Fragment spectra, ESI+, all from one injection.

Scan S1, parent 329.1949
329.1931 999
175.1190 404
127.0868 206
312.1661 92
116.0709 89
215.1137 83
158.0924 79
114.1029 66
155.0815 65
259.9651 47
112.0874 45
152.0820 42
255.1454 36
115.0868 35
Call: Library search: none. Formula candidates: C16H26N4NaO2+ 0.37. By mass alone: 158.0924 C6H12N3O2+, 155.0815 C7H11N2O2+, 152.0820 C7H10N3O+, 127.0868 C6H11N2O+, 116.0709 C5H10NO2+, 115.0868 C5H11N2O+, 114.1029 C5H12N3+, 112.0874 C5H10N3+. RT = 0.6 min

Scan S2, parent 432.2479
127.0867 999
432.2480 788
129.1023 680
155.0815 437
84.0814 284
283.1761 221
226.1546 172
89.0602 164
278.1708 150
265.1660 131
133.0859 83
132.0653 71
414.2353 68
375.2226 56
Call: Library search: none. No formula scored well. By mass alone: 155.0815 C7H11N2O2+, 133.0859 C6H13O3+, 129.1023 C6H13N2O+, 127.0867 C6H11N2O+, 89.0602 C4H9O2+, 84.0814 C5H10N+. RT = 0.6 min

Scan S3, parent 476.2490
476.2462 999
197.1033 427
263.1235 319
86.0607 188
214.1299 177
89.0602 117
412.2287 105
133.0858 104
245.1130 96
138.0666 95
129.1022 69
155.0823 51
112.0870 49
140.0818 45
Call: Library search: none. No formula scored well. By mass alone: 155.0823 C7H11N2O2+, 140.0818 C6H10N3O+, 138.0666 C6H8N3O+, 133.0858 C6H13O3+, 129.1022 C6H13N2O+, 112.0870 C5H10N3+, 89.0602 C4H9O2+, 86.0607 C4H8NO+. RT = 0.6 min

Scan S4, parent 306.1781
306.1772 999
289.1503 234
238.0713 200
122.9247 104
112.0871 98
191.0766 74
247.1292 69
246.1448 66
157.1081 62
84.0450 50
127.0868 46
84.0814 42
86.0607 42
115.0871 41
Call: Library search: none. No formula scored well. By mass alone: 127.0868 C6H11N2O+, 115.0871 C5H11N2O+, 112.0871 C5H10N3+, 86.0607 C4H8NO+, 84.0450 C4H6NO+. RT = 0.6 min

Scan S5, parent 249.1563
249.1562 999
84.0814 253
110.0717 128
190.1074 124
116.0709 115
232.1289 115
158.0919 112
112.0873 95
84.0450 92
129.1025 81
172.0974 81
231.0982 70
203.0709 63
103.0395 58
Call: Best ion formula, uncertain: C9H21N4O4+. Class: Carboxylic acids and derivatives. (p = 0.51). RT = 0.6 min.
Peak assignments: 249.1562 = C9H21N4O4+ (precursor); 232.1289 = C9H18N3O4+ (NH3 lost); 190.1074 = C8H16NO4+ (CH5N3 lost); 172.0974 = C8H14NO3+ (CH7N3O lost); 158.0919 = C6H12N3O2+ (C3H9NO2 lost); 129.1025 = C6H13N2O+ (C3H8N2O3 lost); 116.0709 = C5H10NO2+ (C4H11N3O2 lost); 112.0873 = C5H10N3+ (C4H11NO4 lost); 110.0717 = C5H8N3+ (C4H13NO4 lost); 103.0395 = C4H7O3+ (C5H14N4O lost); 84.0814 = C5H10N+ (C4H11N3O4 lost); 84.0450 = C4H6NO+ (C5H15N3O3 lost)

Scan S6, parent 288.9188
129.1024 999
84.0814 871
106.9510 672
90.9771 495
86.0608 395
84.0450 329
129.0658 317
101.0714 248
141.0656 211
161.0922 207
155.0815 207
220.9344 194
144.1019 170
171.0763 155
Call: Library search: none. No formula scored well. By mass alone: 84.0814 C5H10N+, 84.0450 C4H6NO+. RT = 0.6 min

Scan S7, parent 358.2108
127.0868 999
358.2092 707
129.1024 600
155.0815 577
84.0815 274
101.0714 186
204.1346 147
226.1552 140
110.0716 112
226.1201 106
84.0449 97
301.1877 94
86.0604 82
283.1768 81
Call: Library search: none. No formula scored well. By mass alone: 155.0815 C7H11N2O2+, 129.1024 C6H13N2O+, 127.0868 C6H11N2O+, 110.0716 C5H8N3+, 101.0714 C4H9N2O+, 86.0604 C4H8NO+, 84.0449 C4H6NO+. RT = 0.6 min

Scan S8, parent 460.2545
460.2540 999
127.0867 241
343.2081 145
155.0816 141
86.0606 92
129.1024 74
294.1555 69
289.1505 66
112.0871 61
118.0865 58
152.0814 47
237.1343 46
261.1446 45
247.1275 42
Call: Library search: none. No formula scored well. By mass alone: 155.0816 C7H11N2O2+, 129.1024 C6H13N2O+, 127.0867 C6H11N2O+, 118.0865 C5H12NO2+, 112.0871 C5H10N3+, 86.0606 C4H8NO+. RT = 0.7 min

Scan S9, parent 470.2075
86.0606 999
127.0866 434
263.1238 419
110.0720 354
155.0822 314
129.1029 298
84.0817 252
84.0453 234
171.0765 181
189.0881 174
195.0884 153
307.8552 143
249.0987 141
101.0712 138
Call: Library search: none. No formula scored well. By mass alone: 171.0765 C7H11N2O3+, 155.0822 C7H11N2O2+, 129.1029 C6H13N2O+, 127.0866 C6H11N2O+, 101.0712 C4H9N2O+, 86.0606 C4H8NO+. RT = 0.7 min

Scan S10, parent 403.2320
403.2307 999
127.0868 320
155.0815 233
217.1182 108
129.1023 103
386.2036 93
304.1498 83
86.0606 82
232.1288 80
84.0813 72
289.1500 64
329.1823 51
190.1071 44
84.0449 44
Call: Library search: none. Formula candidates: C19H32N4NaO4+ 0.09. By mass alone: 155.0815 C7H11N2O2+, 129.1023 C6H13N2O+, 127.0868 C6H11N2O+, 86.0606 C4H8NO+, 84.0813 C5H10N+, 84.0449 C4H6NO+. RT = 0.7 min

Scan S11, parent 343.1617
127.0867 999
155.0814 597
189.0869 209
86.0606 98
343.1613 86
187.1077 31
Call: Likely formula C14H22N4O6 ([M+H]+, ion C14H23N4O6+). (p = 0.82). RT = 0.7 min.
Peak assignments: 343.1613 = C14H23N4O6+ (precursor); 189.0869 = C7H13N2O4+ (C7H10N2O2 lost); 155.0814 = C7H11N2O2+ (C7H12N2O4 lost); 127.0867 = C6H11N2O+; 86.0606 = C4H8NO+
Possible structures for C14H22N4O6 [M+H]+ (probability): NCC(=O)N1CCCC1C(=O)N1CC(O)CC1C(=O)NCC(=O)O (in silico) 16%; NCC(=O)N1CCCC1C(=O)N1CCC(O)C1C(=O)NCC(=O)O (in silico) 4%; not listed 80%

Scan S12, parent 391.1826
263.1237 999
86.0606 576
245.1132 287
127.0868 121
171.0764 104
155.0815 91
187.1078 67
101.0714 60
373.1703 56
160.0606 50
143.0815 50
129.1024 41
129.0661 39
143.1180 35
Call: Likely formula C15H26N4O8 ([M+H]+, ion C15H27N4O8+). (p = 0.81). RT = 0.7 min.
Peak assignments: 263.1237 = C10H19N2O6+ (C5H8N2O2 lost); 245.1132 = C10H17N2O5+ (C5H10N2O3 lost); 187.1078 = C8H15N2O3+; 171.0764 = C7H11N2O3+; 160.0606 = C6H10NO4+; 155.0815 = C7H11N2O2+; 143.0815 = C6H11N2O2+; 129.1024 = C6H13N2O+; 127.0868 = C6H11N2O+; 101.0714 = C4H9N2O+; 86.0606 = C4H8NO+

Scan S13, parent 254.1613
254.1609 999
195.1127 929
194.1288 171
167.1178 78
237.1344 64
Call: [M+H]+ of C11H19N5O2; a weak lead is Verpacamide A, NC(N)=NCCCC1NC(=O)C2CCCN2C1=O or something close to it. (p = 0.60). RT = 0.7 min.
Peak assignments: 254.1609 = C11H20N5O2+ (precursor); 237.1344 = C11H17N4O2+ (NH3 lost); 195.1127 = C10H15N2O2+ (CH5N3 lost); 194.1288 = C10H16N3O+ (CH4N2O lost); 167.1178 = C9H15N2O+ (C2H5N3O lost)
Possible structures for C11H19N5O2 [M+H]+ (probability): Verpacamide A, NC(N)=NCCCC1NC(=O)C2CCCN2C1=O 60%; not listed 40%

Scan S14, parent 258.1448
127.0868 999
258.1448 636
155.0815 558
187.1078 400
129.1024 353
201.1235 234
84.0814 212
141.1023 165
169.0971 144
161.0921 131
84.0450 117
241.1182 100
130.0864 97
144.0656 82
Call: Best ion formula, uncertain: C11H20N3O4+. This spectrum alone may not be enough to confirm it. (p = 0.72). RT = 0.7 min.
Peak assignments: 258.1448 = C11H20N3O4+ (precursor); 241.1182 = C11H17N2O4+ (NH3 lost); 201.1235 = C9H17N2O3+ (C2H3NO lost); 187.1078 = C8H15N2O3+ (C3H5NO lost); 169.0971 = C8H13N2O2+ (C3H7NO2 lost); 161.0921 = C6H13N2O3+ (C5H7NO lost); 155.0815 = C7H11N2O2+ (C4H9NO2 lost); 144.0656 = C6H10NO3+ (C5H10N2O lost); 141.1023 = C7H13N2O+ (C4H7NO3 lost); 130.0864 = C6H12NO2+ (C5H8N2O2 lost); 129.1024 = C6H13N2O+ (C5H7NO3 lost); 127.0868 = C6H11N2O+ (C5H9NO3 lost); 84.0814 = C5H10N+ (C6H10N2O4 lost); 84.0450 = C4H6NO+ (C7H14N2O3 lost)

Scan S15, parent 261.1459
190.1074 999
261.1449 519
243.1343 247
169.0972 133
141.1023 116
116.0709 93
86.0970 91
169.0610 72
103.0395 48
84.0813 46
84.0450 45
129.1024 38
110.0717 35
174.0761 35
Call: Likely formula C11H20N2O5 ([M+H]+, ion C11H21N2O5+). (p = 0.72). RT = 0.7 min.
Peak assignments: 261.1449 = C11H21N2O5+ (precursor); 243.1343 = C11H19N2O4+ (H2O lost); 190.1074 = C8H16NO4+ (C3H5NO lost); 169.0972 = C8H13N2O2+ (C3H8O3 lost); 141.1023 = C7H13N2O+ (C4H8O4 lost); 116.0709 = C5H10NO2+ (C6H11NO3 lost); 103.0395 = C4H7O3+ (C7H14N2O2 lost); 86.0970 = C5H12N+ (C6H9NO5 lost); 84.0813 = C5H10N+ (C6H11NO5 lost); 84.0450 = C4H6NO+ (C7H15NO4 lost)

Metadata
Sample origin: Pseudomonas sp.
MS platform: Q-Exactive
Study design: Non-targeted MS/MS screening of three Pseudomonas isolates from agricultural soils that produce surfactant molecules. Cultures of each strain were analysed, apparently at different conditions or extraction types, alongside blanks and a QC.
Sample metadata: strain: SBMP6
Data set: Non-targted MS/MS Natural Product Screening of Pseudomonas strains
Accession: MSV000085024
